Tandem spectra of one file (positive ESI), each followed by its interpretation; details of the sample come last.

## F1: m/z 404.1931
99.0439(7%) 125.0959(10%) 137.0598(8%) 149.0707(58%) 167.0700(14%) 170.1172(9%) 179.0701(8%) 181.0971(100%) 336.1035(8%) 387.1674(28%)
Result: Likely formula C19H25N5O5 ([M+H]+, ion C19H26N5O5+). RT = 253 s.
Structure candidates for C19H22N4O5 [M+NH4]+, most likely first: COC(=O)Nc1cc(NC(=O)Nc2cccc(NC(=O)OC)c2C)ccc1C: 0.14; COC(=O)Nc1ccc(C)c(NC(=O)Nc2ccc(C)c(NC(=O)OC)c2)c1: 0.11; COC(=O)Nc1cc(NC(=O)Nc2ccc(C)c(NC(=O)OC)c2)ccc1C: 0.06; not listed: 0.69
Assigned peaks: 181.0971 = C9H13N2O2+; 179.0701 = C10H11O3+; 170.1172 = C9H16NO2+; 167.0700 = C9H11O3+; 149.0707 = C8H9N2O+; 137.0598 = C8H9O2+; 125.0959 = C8H13O+; 99.0439 = C5H7O2+

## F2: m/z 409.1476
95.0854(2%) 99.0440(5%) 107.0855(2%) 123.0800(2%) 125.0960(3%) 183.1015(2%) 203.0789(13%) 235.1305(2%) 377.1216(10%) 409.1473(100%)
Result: Precursor loses CH4O to 377.1216. Small ions: 125.0960 C8H13O+, 123.0800 C8H11O+, 107.0855 C8H11+, 99.0440 C5H7O2+, 95.0854 C7H11+. No formula scored well. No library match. RT = 275 s

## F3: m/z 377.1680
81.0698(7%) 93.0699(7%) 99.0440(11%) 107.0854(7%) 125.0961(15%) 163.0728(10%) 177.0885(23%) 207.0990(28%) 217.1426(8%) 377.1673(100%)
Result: Tentative composition C17H26N2NaO6+. Another ion of the same compound would help confirm this. RT = 262 s.
Assigned peaks: 377.1673 = C17H26N2NaO6+ precursor; 217.1426 = C11H21O4+; 207.0990 = C10H16NaO3+; 177.0885 = C9H14NaO2+; 163.0728 = C8H12NaO2+; 125.0961 = C8H13O+; 107.0854 = C8H11+; 99.0440 = C5H7O2+; 93.0699 = C7H9+; 81.0698 = C6H9+

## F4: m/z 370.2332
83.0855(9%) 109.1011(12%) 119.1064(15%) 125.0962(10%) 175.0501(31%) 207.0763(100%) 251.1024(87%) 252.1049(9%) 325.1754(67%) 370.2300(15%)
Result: Precursor loses C2H7N to 325.1754. Small ions: 125.0962 C8H13O+, 119.1064 C6H15O2+, 109.1011 C8H13+, 83.0855 C6H11+. No formula scored well. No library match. RT = 293 s

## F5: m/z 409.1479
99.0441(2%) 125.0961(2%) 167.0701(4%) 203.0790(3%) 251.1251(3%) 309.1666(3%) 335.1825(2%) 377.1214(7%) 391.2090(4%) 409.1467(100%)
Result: Precursor loses CH4O to 377.1214. Small ions: 167.0701 C9H11O3+, 125.0961 C8H13O+, 99.0441 C5H7O2+. No formula scored well. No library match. RT = 231 s

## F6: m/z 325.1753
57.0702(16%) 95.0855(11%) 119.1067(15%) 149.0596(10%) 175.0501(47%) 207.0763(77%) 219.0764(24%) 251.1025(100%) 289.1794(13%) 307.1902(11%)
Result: Tentative composition C16H25N2O5+. The call may need more than this one scan. RT = 304 s.
Assigned peaks: 251.1025 = C12H15N2O4+ (C4H10O lost); 207.0763 = C10H11N2O3+; 175.0501 = C9H7N2O2+; 149.0596 = C9H9O2+; 119.1067 = C6H15O2+; 95.0855 = C7H11+; 57.0702 = C4H9+

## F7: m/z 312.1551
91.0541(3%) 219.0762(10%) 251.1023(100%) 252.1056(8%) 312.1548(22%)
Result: Candidate ion formulas, none certain: C14H22N3O5+ (74% of fragment height). If right, neutral C14H21N3O5, [M+H]+. Assuming C14H22N3O5+: main product ions: 251.1023 C12H15N2O4+, 219.0762 C11H11N2O3+. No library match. RT = 97 s

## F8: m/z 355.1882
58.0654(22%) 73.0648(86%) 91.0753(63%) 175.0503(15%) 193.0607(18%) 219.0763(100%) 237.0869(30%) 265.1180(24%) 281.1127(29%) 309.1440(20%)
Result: Tentative composition C20H28NaO4+. Another ion of the same compound would help confirm this. RT = 281 s

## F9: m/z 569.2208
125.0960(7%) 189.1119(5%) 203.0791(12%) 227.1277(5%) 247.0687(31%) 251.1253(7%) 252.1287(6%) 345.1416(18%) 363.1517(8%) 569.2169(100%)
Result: Small ions: 125.0960 C8H13O+. No formula scored well. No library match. RT = 305 s

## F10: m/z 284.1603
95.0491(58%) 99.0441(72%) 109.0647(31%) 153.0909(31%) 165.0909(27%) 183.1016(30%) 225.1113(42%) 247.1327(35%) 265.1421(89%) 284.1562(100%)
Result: Tentative composition C13H22N3O4+. Another ion of the same compound would help confirm this. RT = 181 s.
Assigned peaks: 265.1421 = C13H19N3O3+•; 225.1113 = C12H17O4+ (CH5N3 lost); 183.1016 = C10H15O3+; 165.0909 = C10H13O2+; 153.0909 = C9H13O2+; 109.0647 = C7H9O+; 99.0441 = C5H7O2+; 95.0491 = C6H7O+

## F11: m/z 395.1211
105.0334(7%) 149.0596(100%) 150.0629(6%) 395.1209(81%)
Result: Candidate ion formulas, none certain: C19H18F3N2O4+ (100% of fragment height); C14H24N2O9P+ (100% of fragment height); C19H20N2NaO6+ (100% of fragment height). If right, neutral C19H17F3N2O4, [M+H]+. Assuming C19H18F3N2O4+: fragment formulas: 149.0596 C9H9O2+, 105.0334 C7H5O+. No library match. RT = 319 s

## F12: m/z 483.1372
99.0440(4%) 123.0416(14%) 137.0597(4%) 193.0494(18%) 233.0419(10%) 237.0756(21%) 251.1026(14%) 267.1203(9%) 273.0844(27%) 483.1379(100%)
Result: Small ions: 137.0597 C8H9O2+, 99.0440 C5H7O2+. Candidate ion formulas, none certain: C22H24N2NaO9+ (94% of fragment height). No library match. RT = 279 s

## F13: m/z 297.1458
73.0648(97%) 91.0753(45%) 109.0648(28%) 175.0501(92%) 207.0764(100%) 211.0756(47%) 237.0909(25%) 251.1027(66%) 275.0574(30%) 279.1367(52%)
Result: Precursor loses C2H6O to 251.1027. Small ions: 109.0648 C7H9O+, 91.0753 C4H11O2+, 73.0648 C4H9O+. No formula scored well. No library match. RT = 236 s

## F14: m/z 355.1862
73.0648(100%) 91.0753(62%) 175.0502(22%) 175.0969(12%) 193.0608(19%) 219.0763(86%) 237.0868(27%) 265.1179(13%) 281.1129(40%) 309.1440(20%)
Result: Likely CCOCCOC(=O)Nc1ccc(C)c(NC(=O)OCCOCC)c1 (C17H26N2O6, [M+H]+). Likely class: Benzene and substituted derivatives. RT = 260 s.
Structure candidates for C17H26N2O6 [M+H]+, most likely first: CCOCCOC(=O)Nc1ccc(C)c(NC(=O)OCCOCC)c1: 0.71; not listed: 0.29
Assigned peaks: 309.1440 = C15H21N2O5+ (C2H6O lost); 281.1129 = C13H17N2O5+ (C4H10O lost); 265.1179 = C13H17N2O4+ (C4H10O2 lost); 237.0868 = C11H13N2O4+; 193.0608 = C9H9N2O3+; 175.0969 = C8H15O4+; 175.0502 = C9H7N2O2+; 91.0753 = C4H11O2+ (*OCCOCC); 73.0648 = C4H9O+ (*CCOCC)

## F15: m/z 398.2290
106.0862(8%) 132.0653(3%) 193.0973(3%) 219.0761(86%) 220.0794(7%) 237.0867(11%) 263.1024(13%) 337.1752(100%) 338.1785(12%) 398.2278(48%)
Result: Tentative composition C22H33NNaO4+. Another ion of the same compound would help confirm this. RT = 230 s

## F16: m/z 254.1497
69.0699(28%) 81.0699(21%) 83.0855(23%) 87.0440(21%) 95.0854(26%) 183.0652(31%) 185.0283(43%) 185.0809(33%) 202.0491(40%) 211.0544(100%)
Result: Small ions: 95.0854 C7H11+, 87.0440 C4H7O2+, 83.0855 C6H11+, 81.0699 C6H9+, 69.0699 C5H9+. No formula scored well. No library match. RT = 118 s

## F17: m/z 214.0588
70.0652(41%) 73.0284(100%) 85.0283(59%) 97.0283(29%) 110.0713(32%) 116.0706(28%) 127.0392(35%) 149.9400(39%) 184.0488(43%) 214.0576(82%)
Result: Tentative composition C6H13KN3O3+. Another ion of the same compound would help confirm this. RT = 19 s.
Assigned peaks: 214.0576 = C6H13KN3O3+ precursor; 184.0488 = C5H11KN3O2+ (CH2O lost); 116.0706 = C5H10NO2+ (CH3KN2O lost); 110.0713 = C5H8N3+; 97.0283 = C5H5O2+; 85.0283 = C4H5O2+; 73.0284 = C3H5O2+; 70.0652 = C4H8N+

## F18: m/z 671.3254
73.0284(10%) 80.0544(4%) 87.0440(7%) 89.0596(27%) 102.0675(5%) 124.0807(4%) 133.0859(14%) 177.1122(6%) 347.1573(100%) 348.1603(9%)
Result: Small ions: 133.0859 C6H13O3+, 89.0596 C4H9O2+, 87.0440 C4H7O2+, 73.0284 C3H5O2+. No formula scored well. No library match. RT = 294 s

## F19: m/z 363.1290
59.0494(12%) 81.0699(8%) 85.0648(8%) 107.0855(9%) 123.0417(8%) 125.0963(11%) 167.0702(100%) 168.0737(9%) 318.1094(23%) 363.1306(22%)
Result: Small ions: 167.0702 C9H11O3+, 125.0963 C8H13O+, 107.0855 C8H11+, 85.0648 C5H9O+, 81.0699 C6H9+, 59.0494 C3H7O+. Candidate ion formulas, none certain: C15H23O10+ (79% of fragment height). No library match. RT = 295 s

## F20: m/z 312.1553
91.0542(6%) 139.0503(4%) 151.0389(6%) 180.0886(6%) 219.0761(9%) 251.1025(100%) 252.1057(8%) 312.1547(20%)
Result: Small ions: 91.0542 C7H7+. Candidate ion formulas, none certain: C14H22N3O5+ (75% of fragment height). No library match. RT = 33 s

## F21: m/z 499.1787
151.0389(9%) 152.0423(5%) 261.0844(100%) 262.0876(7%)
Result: Likely formula C11H14N2O4 ([2M+Na]+, ion C22H28N4NaO8+). Likely class: Benzene and substituted derivatives. Another ion of the same compound would help confirm this. RT = 222 s.
Assigned peaks: 261.0844 = C11H14N2NaO4+; 152.0423 = C4H7N3NaO2+; 151.0389 = C8H7O3+

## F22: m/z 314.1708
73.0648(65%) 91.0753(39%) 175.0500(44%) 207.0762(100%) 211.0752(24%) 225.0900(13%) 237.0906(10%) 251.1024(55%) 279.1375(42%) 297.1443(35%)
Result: Likely formula C14H20N2O5 ([M+NH4]+, ion C14H24N3O5+). RT = 230 s

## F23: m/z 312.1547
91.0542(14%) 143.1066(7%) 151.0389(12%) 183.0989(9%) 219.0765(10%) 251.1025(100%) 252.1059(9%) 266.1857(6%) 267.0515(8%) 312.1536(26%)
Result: Small ions: 143.1066 C8H15O2+, 91.0542 C7H7+. No formula scored well. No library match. RT = 54 s

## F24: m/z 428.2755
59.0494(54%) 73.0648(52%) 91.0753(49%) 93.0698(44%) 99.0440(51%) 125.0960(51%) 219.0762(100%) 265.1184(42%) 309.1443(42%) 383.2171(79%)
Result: Precursor loses C2H7N to 383.2171. Small ions: 125.0960 C8H13O+, 99.0440 C5H7O2+, 93.0698 C7H9+, 91.0753 C4H11O2+, 73.0648 C4H9O+, 59.0494 C3H7O+. No formula scored well. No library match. RT = 316 s

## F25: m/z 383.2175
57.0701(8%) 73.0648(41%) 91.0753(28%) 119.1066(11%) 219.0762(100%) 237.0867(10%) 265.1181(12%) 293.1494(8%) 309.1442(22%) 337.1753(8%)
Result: Small ions: 119.1066 C6H15O2+, 91.0753 C4H11O2+, 73.0648 C4H9O+, 57.0701 C4H9+. Candidate ion formulas, none certain: C19H31N2O6+ (78% of fragment height). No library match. RT = 334 s

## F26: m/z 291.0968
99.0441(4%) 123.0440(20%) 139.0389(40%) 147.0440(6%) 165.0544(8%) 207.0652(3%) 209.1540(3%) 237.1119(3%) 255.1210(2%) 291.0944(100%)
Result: Small ions: 139.0389 C7H7O3+, 123.0440 C7H7O2+, 99.0441 C5H7O2+. Candidate ion formulas, none certain: C14H15N2O5+ (77% of fragment height). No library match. RT = 159 s

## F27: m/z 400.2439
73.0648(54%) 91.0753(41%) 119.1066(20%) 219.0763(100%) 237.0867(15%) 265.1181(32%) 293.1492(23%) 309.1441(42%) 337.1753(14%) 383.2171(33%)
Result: Tentative composition C19H34N3O6+. RT = 317 s.
Assigned peaks: 383.2171 = C19H31N2O6+ (NH3 lost); 337.1753 = C17H25N2O5+ (C2H9NO lost); 219.0763 = C11H11N2O3+; 119.1066 = C6H15O2+; 91.0753 = C4H11O2+; 73.0648 = C4H9O+

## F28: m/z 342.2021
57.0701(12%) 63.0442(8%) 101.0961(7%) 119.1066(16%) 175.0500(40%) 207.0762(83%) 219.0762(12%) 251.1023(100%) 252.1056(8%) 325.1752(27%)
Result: Tentative composition C16H28N3O5+. Much of the strong signal is not assigned to this ion. RT = 291 s

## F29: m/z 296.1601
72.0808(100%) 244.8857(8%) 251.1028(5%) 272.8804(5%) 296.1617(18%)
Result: Tentative composition C14H22N3O4+. RT = 68 s.
Assigned peaks: 296.1617 = C14H22N3O4+ precursor; 251.1028 = C12H15N2O4+ (C2H7N lost); 72.0808 = C4H10N+

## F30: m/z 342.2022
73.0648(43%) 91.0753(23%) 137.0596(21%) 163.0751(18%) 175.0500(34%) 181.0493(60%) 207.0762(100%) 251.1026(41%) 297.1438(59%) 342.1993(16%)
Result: Precursor loses C2H7N to 297.1438. Small ions: 137.0596 C8H9O2+, 91.0753 C4H11O2+, 73.0648 C4H9O+. No formula scored well. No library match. RT = 230 s

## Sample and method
Source given for the study: built environment
Acquired on: Q Exactive
Study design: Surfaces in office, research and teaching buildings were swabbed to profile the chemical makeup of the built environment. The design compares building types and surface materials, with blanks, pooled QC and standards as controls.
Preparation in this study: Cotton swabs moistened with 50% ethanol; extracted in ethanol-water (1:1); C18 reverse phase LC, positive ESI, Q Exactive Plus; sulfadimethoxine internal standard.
Sample metadata: surface location: couch_Rarmrest; material: wood surface swab; setting: teaching building; method: C18 positive ESI Q Exactive Plus; extract: 50% ethanol
Data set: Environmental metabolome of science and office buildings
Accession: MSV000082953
